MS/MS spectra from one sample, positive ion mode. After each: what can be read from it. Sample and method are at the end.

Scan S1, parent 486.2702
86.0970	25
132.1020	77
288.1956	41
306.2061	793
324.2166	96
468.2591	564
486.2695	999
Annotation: Best ion formula, uncertain: C24H40NO9+. RT = 115 s.
Assigned peaks: 486.2695: precursor | 468.2591: C24H38NO8+ (loss of H2O) | 306.2061: C18H28NO3+ (loss of C6H12O6) | 288.1956: C18H26NO2+ (loss of C6H14O7) | 132.1020: C6H14NO2+

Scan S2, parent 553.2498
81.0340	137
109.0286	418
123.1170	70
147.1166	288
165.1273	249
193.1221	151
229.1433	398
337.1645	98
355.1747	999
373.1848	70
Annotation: Likely formula C24H40O14 ([M+H]+, ion C24H41O14+). Class: Saccharolipids. RT = 251 s.
Assigned peaks: 229.1433: C12H21O4+ | 193.1221: C12H17O2+ | 165.1273: C11H17O+ | 147.1166: C11H15+ | 123.1170: C9H15+ | 109.0286: C6H5O2+ | 81.0340: C5H5O+

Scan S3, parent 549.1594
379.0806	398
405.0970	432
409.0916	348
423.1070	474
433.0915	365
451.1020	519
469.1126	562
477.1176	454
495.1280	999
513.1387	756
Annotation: Likely formula C26H28O13 ([M+H]+, ion C26H29O13+). Class: Flavonoids. RT = 274 s.
Possible structures for C26H28O13 [M+H]+ (probability): CC1OC(c2c(O)c(C3OCC(O)C(O)C3O)c3oc(-c4ccc(O)cc4)cc(=O)c3c2O)C(O)C(O)C1O (in silico) (8%) | CC1OC(c2c(O)c(C3OCC(O)C(O)C3O)c(O)c3c(=O)cc(-c4ccc(O)cc4)oc23)C(O)C(O)C1O (in silico) (4%) | other (88%)
Assigned peaks: 513.1387: C26H25O11+ (loss of 2 H2O) | 477.1176: C26H21O9+ (loss of H8O4) | 469.1126: C24H21O10+ (loss of C2H8O3) | 451.1020: C24H19O9+ (loss of C2H10O4) | 433.0915: C24H17O8+ (loss of C2H12O5) | 405.0970: C23H17O7+ (loss of C3H12O6)

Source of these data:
Sample origin: Ulmus rubra
Mass spectrometer: Orbitrap Fusion
Study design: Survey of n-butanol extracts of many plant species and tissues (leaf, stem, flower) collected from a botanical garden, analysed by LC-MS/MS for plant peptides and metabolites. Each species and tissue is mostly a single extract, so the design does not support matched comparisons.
Setting: botanical garden, adult live plants
Material: leaf
Data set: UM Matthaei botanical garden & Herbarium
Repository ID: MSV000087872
